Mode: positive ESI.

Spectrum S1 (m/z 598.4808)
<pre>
    272.2031 <47>
    290.2107 <47>
    291.1914 <63> = C16H28NaO3+
    293.2103 <82>
    316.2203 <56>
    317.2076 <114>
    318.2399 <999>
    319.2390 <200>
    336.2507 <104>
    345.2367 <149> = C20H34NaO3+
    598.4756 <64> = precursor
</pre>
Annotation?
Best ion formula, uncertain: C36H65NNaO4+. This ion alone may not settle the call. Observed at 9.4 min.

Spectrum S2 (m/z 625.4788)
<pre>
    303.2291 <56>
    317.2063 <506> = C18H30NaO3+
    318.2110 <97>
    319.2220 <429> = C18H32NaO3+
    320.2243 <60>
    321.2370 <952> = C18H34NaO3+
    331.2574 <104> = C20H36NaO2+
    341.2021 <57>
    343.2225 <410> = C20H32NaO3+
    344.2253 <74>
    345.2378 <999> = C20H34NaO3+
    346.2393 <175>
    347.2536 <202> = C20H36NaO3+
    349.2734 <95>
    367.2194 <46>
    622.0303 <128>
    622.5083 <78>
    623.0375 <42>
    623.4588 <74>
    625.4787 <454> = precursor
</pre>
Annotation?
Best ion formula, uncertain: C38H66NaO5+. This ion alone may not settle the call. Observed at 9.5 min.

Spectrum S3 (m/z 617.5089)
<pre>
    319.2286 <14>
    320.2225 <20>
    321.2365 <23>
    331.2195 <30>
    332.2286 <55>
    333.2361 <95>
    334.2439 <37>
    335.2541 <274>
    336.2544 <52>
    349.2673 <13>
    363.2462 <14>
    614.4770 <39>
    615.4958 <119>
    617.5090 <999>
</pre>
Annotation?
Best ion formula, uncertain: C37H70NaO5+. Observed at 9.6 min.

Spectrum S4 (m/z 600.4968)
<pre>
    272.1989 <68> = C18H26NO+
    290.2111 <45> = C18H28NO2+
    318.2401 <999> = C20H32NO2+
    319.2441 <222>
    336.2502 <134> = C20H34NO3+
    345.2376 <56>
    600.4950 <41> = precursor
</pre>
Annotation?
Best ion formula, uncertain: C38H66NO4+. Observed at 9.8 min.

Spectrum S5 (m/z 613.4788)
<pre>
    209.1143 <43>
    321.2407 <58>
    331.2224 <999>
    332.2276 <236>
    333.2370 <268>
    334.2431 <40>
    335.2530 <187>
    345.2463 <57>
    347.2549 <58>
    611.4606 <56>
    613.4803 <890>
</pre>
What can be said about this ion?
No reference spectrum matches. Candidate ion formulas, none certain: C34H65N2O7+ (90% of fragment height). Observed at 9.7 min.

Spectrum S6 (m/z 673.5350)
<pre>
    223.1293 <294> = C11H20NaO3+
    291.1913 <302> = C16H28NaO3+
    292.1959 <59>
    391.2786 <999> = C22H40NaO4+
    392.2819 <235>
    673.5342 <477> = precursor
</pre>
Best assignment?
Best ion formula, uncertain: C40H74NaO6+. Observed at 9.8 min.

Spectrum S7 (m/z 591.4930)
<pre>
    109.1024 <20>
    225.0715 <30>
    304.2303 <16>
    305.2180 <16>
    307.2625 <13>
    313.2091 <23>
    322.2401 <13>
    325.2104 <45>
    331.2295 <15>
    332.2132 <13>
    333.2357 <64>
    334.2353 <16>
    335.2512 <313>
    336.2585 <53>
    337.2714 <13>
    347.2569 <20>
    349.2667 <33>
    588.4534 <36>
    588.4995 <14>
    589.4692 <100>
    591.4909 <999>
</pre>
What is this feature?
Best ion formula, uncertain: C37H67O5+. A better scan would help confirm this. Observed at 9.6 min.

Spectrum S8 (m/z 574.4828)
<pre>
    272.1974 <54>
    290.2086 <52> = C18H28NO2+
    318.2406 <999> = C20H32NO2+
    319.2436 <230>
    336.2513 <111> = C20H34NO3+
    574.4913 <47>
</pre>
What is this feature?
Best ion formula, uncertain: C36H64NO4+. Observed at 9.7 min.

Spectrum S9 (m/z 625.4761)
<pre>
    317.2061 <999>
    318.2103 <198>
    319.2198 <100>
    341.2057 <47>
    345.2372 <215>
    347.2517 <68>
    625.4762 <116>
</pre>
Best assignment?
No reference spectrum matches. Candidate ion formulas, none certain: C35H65N2O7+ (86% of fragment height). Observed at 9.4 min.

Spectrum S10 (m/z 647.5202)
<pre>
    195.1002 <22>
    209.1120 <69>
    223.1314 <122>
    263.1604 <44> = C14H24NaO3+
    345.2336 <22>
    363.2487 <407> = C20H36NaO4+
    364.2534 <94>
    365.2651 <109>
    367.2230 <51>
    391.2805 <165> = C22H40NaO4+
    392.2830 <42>
    644.5000 <21>
    645.5059 <491>
    647.5216 <999> = precursor
</pre>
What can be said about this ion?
Best ion formula, uncertain: C38H72NaO6+. This ion alone may not settle the call. Observed at 9.5 min.

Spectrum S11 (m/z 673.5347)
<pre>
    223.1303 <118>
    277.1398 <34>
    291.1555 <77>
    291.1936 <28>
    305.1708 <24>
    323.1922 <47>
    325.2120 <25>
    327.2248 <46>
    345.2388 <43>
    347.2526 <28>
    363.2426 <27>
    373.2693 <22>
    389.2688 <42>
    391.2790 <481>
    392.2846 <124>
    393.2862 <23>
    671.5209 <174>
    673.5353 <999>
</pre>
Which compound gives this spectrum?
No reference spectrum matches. Candidate ion formulas, none certain: C37H73N2O8+ (96% of fragment height). Observed at 9.6 min.

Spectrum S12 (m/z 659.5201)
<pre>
    223.1301 <81> = C11H20NaO3+
    277.1754 <327> = C15H26NaO3+
    278.1790 <62>
    349.2315 <46> = C19H34NaO4+
    351.2491 <62>
    377.2632 <999> = C21H38NaO4+
    378.2677 <229>
    391.2792 <60> = C22H40NaO4+
    657.5057 <74>
    659.5183 <715> = precursor
</pre>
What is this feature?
Best ion formula, uncertain: C39H72NaO6+. Observed at 9.6 min.

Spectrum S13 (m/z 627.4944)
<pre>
    319.2231 <47>
    321.2351 <94>
    334.2396 <41>
    345.2377 <999> = C20H34NaO3+
    346.2373 <207>
    347.2525 <359> = C20H36NaO3+
    348.2573 <90>
    349.2696 <140> = C20H38NaO3+
    627.4937 <560> = precursor
</pre>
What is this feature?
Best ion formula, uncertain: C38H68NaO5+. Observed at 9.8 min.

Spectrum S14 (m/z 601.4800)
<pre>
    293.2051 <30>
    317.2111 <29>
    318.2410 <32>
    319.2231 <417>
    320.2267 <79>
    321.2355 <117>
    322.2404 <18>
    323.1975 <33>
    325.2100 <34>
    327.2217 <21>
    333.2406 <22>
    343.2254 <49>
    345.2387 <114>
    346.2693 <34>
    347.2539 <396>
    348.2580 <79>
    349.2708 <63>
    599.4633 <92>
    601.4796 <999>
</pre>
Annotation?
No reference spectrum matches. Candidate ion formulas, none certain: C33H65N2O7+ (100% of fragment height). Observed at 9.5 min.

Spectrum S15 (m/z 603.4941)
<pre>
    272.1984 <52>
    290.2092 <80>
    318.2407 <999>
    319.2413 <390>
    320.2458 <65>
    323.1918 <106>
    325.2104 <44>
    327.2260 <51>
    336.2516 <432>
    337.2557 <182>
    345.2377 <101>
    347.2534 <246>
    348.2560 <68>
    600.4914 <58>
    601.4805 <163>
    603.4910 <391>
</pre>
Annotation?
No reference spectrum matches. Candidate ion formulas, none certain: C33H67N2O7+ (90% of fragment height). Observed at 9.7 min.

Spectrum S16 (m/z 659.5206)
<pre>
    345.2395 <13>
    347.2367 <13>
    349.2341 <174>
    350.2386 <32>
    351.2497 <314>
    352.2510 <58>
    363.2499 <115>
    364.2561 <23>
    375.2500 <63> = C21H36NaO4+
    376.2542 <21>
    377.2651 <79>
    378.2693 <21>
    657.5056 <320>
    659.5209 <999> = precursor
</pre>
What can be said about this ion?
Best ion formula, uncertain: C39H72NaO6+. A better scan would help confirm this. Observed at 9.5 min.

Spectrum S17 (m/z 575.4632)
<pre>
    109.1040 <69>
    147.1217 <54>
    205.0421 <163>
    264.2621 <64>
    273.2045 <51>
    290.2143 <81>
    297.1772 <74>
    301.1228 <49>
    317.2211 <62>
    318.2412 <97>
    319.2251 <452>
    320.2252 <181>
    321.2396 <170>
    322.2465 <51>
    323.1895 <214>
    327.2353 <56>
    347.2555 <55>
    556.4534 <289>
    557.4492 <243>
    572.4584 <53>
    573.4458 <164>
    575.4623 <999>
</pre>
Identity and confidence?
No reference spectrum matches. No confident formula. Neutral losses: H2O to 557.4492. Observed at 9.6 min.

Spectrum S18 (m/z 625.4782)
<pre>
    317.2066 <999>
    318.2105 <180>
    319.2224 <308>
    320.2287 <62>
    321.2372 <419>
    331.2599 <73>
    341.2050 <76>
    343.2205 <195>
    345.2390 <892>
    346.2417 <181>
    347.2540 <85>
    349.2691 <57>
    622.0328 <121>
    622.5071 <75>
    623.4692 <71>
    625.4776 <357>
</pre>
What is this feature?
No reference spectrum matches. Candidate ion formulas, none certain: C35H65N2O7+ (73% of fragment height). Observed at 9.5 min.

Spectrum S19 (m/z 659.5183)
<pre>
    349.2332 <251>
    350.2361 <49>
    351.2480 <804> = C19H36NaO4+
    352.2538 <153>
    363.2477 <108> = C20H36NaO4+
    375.2476 <122> = C21H36NaO4+
    377.2632 <157> = C21H38NaO4+
    378.2682 <34>
    657.5041 <517>
    659.5179 <999> = precursor
</pre>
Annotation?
Best ion formula, uncertain: C39H72NaO6+. Observed at 9.5 min.

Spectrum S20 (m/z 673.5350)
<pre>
    291.1909 <379> = C16H28NaO3+
    292.1953 <66>
    363.2489 <69>
    391.2788 <999> = C22H40NaO4+
    392.2829 <241>
    671.5211 <40>
    673.5342 <657> = precursor
</pre>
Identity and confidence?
Best ion formula, uncertain: C40H74NaO6+. Observed at 9.8 min.

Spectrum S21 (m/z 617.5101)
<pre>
    321.2384 <16> = C18H34NaO3+
    331.2228 <32> = C19H32NaO3+
    332.2235 <35>
    333.2381 <72> = C19H34NaO3+
    334.2447 <15>
    335.2544 <251>
    336.2593 <54>
    347.2471 <15>
    349.2634 <19>
    614.4836 <42>
    615.4938 <115>
    617.5103 <999> = precursor
</pre>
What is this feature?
Best ion formula, uncertain: C37H70NaO5+. Observed at 9.7 min.

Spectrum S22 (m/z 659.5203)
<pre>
    223.1299 <301> = C11H20NaO3+
    277.1766 <256>
    377.2635 <999> = C21H38NaO4+
    378.2680 <222>
    659.5184 <724> = precursor
</pre>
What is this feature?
Best ion formula, uncertain: C39H72NaO6+. Observed at 9.6 min.

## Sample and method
Source given for the study: animalia
Acquired on: maXis
Preparation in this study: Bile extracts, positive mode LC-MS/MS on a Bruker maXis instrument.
Method: positive mode LC-MS/MS, maXis
Material: bile
Project: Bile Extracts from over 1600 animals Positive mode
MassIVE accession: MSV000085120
